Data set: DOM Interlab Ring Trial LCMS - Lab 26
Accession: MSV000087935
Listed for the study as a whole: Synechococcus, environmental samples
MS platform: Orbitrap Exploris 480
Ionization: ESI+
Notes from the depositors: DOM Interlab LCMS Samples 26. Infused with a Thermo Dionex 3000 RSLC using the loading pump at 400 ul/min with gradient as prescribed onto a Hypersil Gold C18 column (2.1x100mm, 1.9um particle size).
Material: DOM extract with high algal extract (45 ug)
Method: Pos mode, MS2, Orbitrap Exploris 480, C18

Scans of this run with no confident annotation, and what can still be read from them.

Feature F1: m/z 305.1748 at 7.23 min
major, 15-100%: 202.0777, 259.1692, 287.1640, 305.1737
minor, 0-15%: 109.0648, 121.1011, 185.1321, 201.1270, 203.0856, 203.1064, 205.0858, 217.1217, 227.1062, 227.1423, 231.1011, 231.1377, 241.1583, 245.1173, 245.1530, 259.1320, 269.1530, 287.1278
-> Ion formula C18H25O4+; adduct and structure open.
Peak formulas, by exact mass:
- 109.0648: C7H9O+
- 185.1321: C14H17+
- 201.1270: C14H17O+
- 203.1064: C13H15O2+
- 205.0858: C12H13O3+
- 217.1217: C14H17O2+
- 227.1062: C15H15O2+
- 227.1423: C16H19O+
- 231.1011: C14H15O3+
- 231.1377: C15H19O2+
- 241.1583: C17H21O+
- 245.1173: C15H17O3+
- 245.1530: C16H21O2+
- 259.1320: C16H19O3+
- 259.1692: C17H23O2+
- 269.1530: C18H21O2+
- 287.1640: C18H23O3+
- 305.1737: C18H25O4+ (precursor)

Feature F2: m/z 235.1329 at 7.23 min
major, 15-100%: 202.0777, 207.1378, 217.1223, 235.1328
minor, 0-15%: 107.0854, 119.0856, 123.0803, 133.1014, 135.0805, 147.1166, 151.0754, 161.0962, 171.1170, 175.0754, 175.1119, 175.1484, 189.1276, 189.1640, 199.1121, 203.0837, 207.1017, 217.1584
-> Ion formula C14H19O3+; adduct and structure open.
Peak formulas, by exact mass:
- 107.0854: C8H11+
- 119.0856: C9H11+
- 133.1014: C10H13+
- 135.0805: C9H11O+
- 147.1166: C11H15+
- 151.0754: C9H11O2+
- 161.0962: C11H13O+
- 171.1170: C13H15+
- 175.0754: C11H11O2+
- 175.1119: C12H15O+
- 189.1276: C13H17O+
- 199.1121: C14H15O+
- 207.1017: C12H15O3+
- 207.1378: C13H19O2+
- 217.1223: C14H17O2+
- 235.1328: C14H19O3+ (precursor)

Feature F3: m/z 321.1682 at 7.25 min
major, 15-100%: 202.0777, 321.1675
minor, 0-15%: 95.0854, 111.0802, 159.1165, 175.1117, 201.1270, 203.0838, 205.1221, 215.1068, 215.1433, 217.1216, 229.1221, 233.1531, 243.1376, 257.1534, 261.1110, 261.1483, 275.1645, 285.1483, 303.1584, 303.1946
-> Neutral losses: H2O to 303.1584. Low-mass fragments fit 159.1165 C12H15+, 111.0802 C7H11O+, 95.0854 C7H11+.

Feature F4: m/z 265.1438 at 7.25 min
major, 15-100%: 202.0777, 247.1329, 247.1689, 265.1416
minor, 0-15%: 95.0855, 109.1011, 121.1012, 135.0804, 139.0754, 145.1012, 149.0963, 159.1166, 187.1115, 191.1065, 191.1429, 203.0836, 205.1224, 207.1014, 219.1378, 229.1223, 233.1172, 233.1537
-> Neutral losses: H2O to 247.1329, CH4O to 233.1172, CH2O2 to 219.1378, C2H4O2 to 205.1224. Low-mass fragments fit 159.1166 C12H15+, 149.0963 C10H13O+, 145.1012 C11H13+, 139.0754 C8H11O2+, 135.0804 C9H11O+, 109.1011 C8H13+, 95.0855 C7H11+.

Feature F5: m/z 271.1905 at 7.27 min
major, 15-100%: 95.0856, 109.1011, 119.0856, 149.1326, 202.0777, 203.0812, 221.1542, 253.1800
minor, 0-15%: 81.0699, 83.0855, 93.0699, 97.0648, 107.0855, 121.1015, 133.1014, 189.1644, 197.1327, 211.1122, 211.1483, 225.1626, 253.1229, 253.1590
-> C15H27O4+; most likely C15H26O4 as [M+H]+. No structure assigned.
Peak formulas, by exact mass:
- 81.0699: C6H9+
- 83.0855: C6H11+
- 93.0699: C7H9+
- 95.0856: C7H11+
- 97.0648: C6H9O+
- 107.0855: C8H11+
- 109.1011: C8H13+
- 119.0856: C9H11+
- 133.1014: C10H13+
- 149.1326: C11H17+
- 189.1644: C14H21+
- 221.1542: C14H21O2+
- 253.1800: C15H25O3+

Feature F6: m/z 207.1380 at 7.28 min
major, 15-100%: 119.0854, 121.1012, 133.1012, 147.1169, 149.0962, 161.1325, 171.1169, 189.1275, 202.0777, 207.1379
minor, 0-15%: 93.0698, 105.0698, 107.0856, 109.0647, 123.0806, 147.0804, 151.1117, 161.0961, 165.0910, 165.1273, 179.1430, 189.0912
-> Ion formula C13H19O2+; adduct and structure open.
Peak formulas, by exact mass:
- 93.0698: C7H9+
- 105.0698: C8H9+
- 107.0856: C8H11+
- 109.0647: C7H9O+
- 119.0854: C9H11+
- 133.1012: C10H13+
- 147.0804: C10H11O+
- 147.1169: C11H15+
- 149.0962: C10H13O+
- 151.1117: C10H15O+
- 161.0961: C11H13O+
- 161.1325: C12H17+
- 165.0910: C10H13O2+
- 165.1273: C11H17O+
- 171.1169: C13H15+
- 179.1430: C12H19O+
- 189.1275: C13H17O+
- 207.1379: C13H19O2+ (precursor)

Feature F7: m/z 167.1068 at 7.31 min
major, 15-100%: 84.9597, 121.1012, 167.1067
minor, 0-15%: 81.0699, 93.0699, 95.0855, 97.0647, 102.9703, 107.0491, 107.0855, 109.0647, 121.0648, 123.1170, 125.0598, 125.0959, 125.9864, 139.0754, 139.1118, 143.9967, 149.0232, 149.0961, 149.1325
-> Ion formula C10H15O2+; adduct and structure open.
Peak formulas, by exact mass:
- 81.0699: C6H9+
- 93.0699: C7H9+
- 95.0855: C7H11+
- 97.0647: C6H9O+
- 107.0491: C7H7O+
- 107.0855: C8H11+
- 109.0647: C7H9O+
- 121.0648: C8H9O+
- 123.1170: C9H15+
- 125.0598: C7H9O2+
- 125.0959: C8H13O+
- 139.0754: C8H11O2+
- 139.1118: C9H15O+
- 149.0961: C10H13O+
- 167.1067: C10H15O2+ (precursor)

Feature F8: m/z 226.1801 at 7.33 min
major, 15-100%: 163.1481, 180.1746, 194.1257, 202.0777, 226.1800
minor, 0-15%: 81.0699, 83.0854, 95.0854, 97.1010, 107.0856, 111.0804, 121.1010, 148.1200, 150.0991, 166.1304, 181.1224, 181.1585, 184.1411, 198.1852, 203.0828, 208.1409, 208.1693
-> Ion formula C13H24NO2+; adduct and structure open.

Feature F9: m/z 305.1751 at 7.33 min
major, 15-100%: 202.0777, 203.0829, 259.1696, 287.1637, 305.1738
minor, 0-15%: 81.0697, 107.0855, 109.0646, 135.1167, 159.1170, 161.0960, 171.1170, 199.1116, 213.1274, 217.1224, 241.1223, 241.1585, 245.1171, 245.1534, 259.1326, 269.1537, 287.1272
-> Ion formula C18H25O4+; adduct and structure open.

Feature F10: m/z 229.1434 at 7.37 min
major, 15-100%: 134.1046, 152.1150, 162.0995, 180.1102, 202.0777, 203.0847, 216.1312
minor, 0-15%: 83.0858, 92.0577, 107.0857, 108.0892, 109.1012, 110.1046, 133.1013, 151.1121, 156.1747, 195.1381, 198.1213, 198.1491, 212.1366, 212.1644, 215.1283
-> Ion formula C12H21O4+; adduct and structure open. This scan alone may not settle the call. Some main peaks are unassigned, so the spectrum may be mixed.

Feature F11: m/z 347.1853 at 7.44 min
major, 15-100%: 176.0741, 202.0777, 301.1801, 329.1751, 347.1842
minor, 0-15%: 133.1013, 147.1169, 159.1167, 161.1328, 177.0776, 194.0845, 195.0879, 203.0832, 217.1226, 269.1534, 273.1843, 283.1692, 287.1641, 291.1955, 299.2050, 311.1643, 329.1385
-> Ion formula C20H27O5+; adduct and structure open.

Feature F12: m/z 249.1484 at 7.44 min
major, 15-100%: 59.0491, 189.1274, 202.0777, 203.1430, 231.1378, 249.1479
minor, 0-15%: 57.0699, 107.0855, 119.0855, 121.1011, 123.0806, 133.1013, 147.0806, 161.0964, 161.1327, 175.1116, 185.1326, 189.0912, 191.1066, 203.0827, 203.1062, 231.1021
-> C15H21O3+; most likely C15H20O3 as [M+H]+. No structure assigned.
Peak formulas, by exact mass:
- 57.0699: C4H9+
- 59.0491: C3H7O+
- 107.0855: C8H11+
- 119.0855: C9H11+
- 133.1013: C10H13+
- 147.0806: C10H11O+
- 161.0964: C11H13O+
- 161.1327: C12H17+
- 175.1116: C12H15O+
- 185.1326: C14H17+
- 189.0912: C12H13O2+
- 189.1274: C13H17O+
- 191.1066: C12H15O2+
- 203.1062: C13H15O2+
- 203.1430: C14H19O+
- 231.1378: C15H19O2+
- 249.1479: C15H21O3+ (precursor)

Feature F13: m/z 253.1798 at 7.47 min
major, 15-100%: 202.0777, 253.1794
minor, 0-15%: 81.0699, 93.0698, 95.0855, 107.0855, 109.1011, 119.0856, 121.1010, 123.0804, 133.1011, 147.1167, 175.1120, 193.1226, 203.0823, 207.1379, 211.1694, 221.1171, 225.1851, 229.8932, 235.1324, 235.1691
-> C15H25O3+; most likely C15H24O3 as [M+H]+. No structure assigned.
Peak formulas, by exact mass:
- 81.0699: C6H9+
- 93.0698: C7H9+
- 95.0855: C7H11+
- 107.0855: C8H11+
- 109.1011: C8H13+
- 119.0856: C9H11+
- 133.1011: C10H13+
- 147.1167: C11H15+
- 175.1120: C12H15O+
- 193.1226: C12H17O2+
- 207.1379: C13H19O2+
- 211.1694: C13H23O2+
- 225.1851: C14H25O2+
- 235.1691: C15H23O2+
- 253.1794: C15H25O3+ (precursor)

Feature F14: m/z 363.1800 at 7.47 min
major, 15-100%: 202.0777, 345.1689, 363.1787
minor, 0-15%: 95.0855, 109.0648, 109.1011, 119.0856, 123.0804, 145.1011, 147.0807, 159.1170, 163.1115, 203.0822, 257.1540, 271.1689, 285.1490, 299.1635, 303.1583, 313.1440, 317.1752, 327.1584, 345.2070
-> C20H27O6+; most likely C20H26O6 as [M+H]+. No structure assigned.

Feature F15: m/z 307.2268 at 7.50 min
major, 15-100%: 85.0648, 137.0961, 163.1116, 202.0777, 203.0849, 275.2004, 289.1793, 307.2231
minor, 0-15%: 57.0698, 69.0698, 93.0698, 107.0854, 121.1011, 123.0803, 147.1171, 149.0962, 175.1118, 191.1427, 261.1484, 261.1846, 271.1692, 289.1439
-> Ion formula probably C19H31O3+.

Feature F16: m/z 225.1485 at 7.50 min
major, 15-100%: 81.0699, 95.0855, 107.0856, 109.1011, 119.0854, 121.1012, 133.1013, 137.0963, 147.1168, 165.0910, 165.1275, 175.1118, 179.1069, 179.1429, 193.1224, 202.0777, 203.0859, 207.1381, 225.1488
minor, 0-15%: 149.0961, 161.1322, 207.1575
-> Ion formula C13H21O3+; adduct and structure open.
Peak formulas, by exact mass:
- 81.0699: C6H9+
- 95.0855: C7H11+
- 107.0856: C8H11+
- 109.1011: C8H13+
- 119.0854: C9H11+
- 133.1013: C10H13+
- 137.0963: C9H13O+
- 147.1168: C11H15+
- 149.0961: C10H13O+
- 161.1322: C12H17+
- 165.0910: C10H13O2+
- 165.1275: C11H17O+
- 175.1118: C12H15O+
- 179.1069: C11H15O2+
- 179.1429: C12H19O+
- 193.1224: C12H17O2+
- 207.1381: C13H19O2+
- 225.1488: C13H21O3+ (precursor)

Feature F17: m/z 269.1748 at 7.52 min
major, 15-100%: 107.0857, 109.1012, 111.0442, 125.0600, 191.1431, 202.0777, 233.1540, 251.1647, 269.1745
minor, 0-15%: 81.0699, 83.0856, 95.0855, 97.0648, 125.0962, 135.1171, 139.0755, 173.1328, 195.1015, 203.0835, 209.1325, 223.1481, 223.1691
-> C15H25O4+; most likely C15H24O4 as [M+H]+. No structure assigned.
Peak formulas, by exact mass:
- 81.0699: C6H9+
- 83.0856: C6H11+
- 95.0855: C7H11+
- 97.0648: C6H9O+
- 107.0857: C8H11+
- 109.1012: C8H13+
- 111.0442: C6H7O2+
- 125.0600: C7H9O2+
- 125.0962: C8H13O+
- 135.1171: C10H15+
- 139.0755: C8H11O2+
- 173.1328: C13H17+
- 191.1431: C13H19O+
- 195.1015: C11H15O3+
- 223.1691: C14H23O2+
- 233.1540: C15H21O2+
- 251.1647: C15H23O3+
- 269.1745: C15H25O4+ (precursor)

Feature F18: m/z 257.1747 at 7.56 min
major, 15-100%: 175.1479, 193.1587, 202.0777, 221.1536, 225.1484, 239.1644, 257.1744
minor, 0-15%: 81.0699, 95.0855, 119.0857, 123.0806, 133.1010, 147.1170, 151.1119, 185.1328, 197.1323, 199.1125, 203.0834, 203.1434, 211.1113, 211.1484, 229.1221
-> C14H25O4+; most likely C14H24O4 as [M+H]+. No structure assigned.
Peak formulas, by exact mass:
- 81.0699: C6H9+
- 95.0855: C7H11+
- 119.0857: C9H11+
- 133.1010: C10H13+
- 147.1170: C11H15+
- 151.1119: C10H15O+
- 175.1479: C13H19+
- 185.1328: C14H17+
- 193.1587: C13H21O+
- 203.1434: C14H19O+
- 221.1536: C14H21O2+
- 225.1484: C13H21O3+
- 239.1644: C14H23O3+
- 257.1744: C14H25O4+ (precursor)

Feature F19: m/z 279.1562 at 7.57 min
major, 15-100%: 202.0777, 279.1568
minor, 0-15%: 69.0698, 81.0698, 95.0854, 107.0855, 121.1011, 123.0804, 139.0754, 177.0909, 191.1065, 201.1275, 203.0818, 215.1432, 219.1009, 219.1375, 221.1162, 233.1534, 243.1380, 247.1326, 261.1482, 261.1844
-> Ion formula probably C14H24NaO4+. Another ion of the same compound would help confirm this.

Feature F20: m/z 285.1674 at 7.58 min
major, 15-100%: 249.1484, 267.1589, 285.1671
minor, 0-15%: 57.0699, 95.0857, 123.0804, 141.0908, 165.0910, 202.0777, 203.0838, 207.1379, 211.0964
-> Low-mass fragments fit 57.0699 C4H9+.

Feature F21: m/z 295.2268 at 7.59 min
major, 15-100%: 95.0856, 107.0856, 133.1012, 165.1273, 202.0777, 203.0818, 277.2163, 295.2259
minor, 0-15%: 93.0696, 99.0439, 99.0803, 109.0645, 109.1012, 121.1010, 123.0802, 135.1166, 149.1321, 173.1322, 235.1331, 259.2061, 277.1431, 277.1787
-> C18H31O3+; most likely C18H30O3 as [M+H]+. No structure assigned.
Peak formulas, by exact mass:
- 93.0696: C7H9+
- 95.0856: C7H11+
- 99.0439: C5H7O2+
- 99.0803: C6H11O+
- 107.0856: C8H11+
- 109.0645: C7H9O+
- 109.1012: C8H13+
- 133.1012: C10H13+
- 135.1166: C10H15+
- 149.1321: C11H17+
- 165.1273: C11H17O+
- 259.2061: C18H27O+
- 277.2163: C18H29O2+
- 295.2259: C18H31O3+ (precursor)

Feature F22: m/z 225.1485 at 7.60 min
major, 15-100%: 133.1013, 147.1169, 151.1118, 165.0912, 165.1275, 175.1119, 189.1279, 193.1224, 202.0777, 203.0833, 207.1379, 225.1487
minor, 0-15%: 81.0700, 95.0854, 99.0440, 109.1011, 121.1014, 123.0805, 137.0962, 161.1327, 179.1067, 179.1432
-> Ion formula C13H21O3+; adduct and structure open.
Peak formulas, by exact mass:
- 81.0700: C6H9+
- 95.0854: C7H11+
- 99.0440: C5H7O2+
- 109.1011: C8H13+
- 133.1013: C10H13+
- 137.0962: C9H13O+
- 147.1169: C11H15+
- 151.1118: C10H15O+
- 161.1327: C12H17+
- 165.0912: C10H13O2+
- 165.1275: C11H17O+
- 175.1119: C12H15O+
- 179.1067: C11H15O2+
- 179.1432: C12H19O+
- 189.1279: C13H17O+
- 193.1224: C12H17O2+
- 207.1379: C13H19O2+
- 225.1487: C13H21O3+ (precursor)
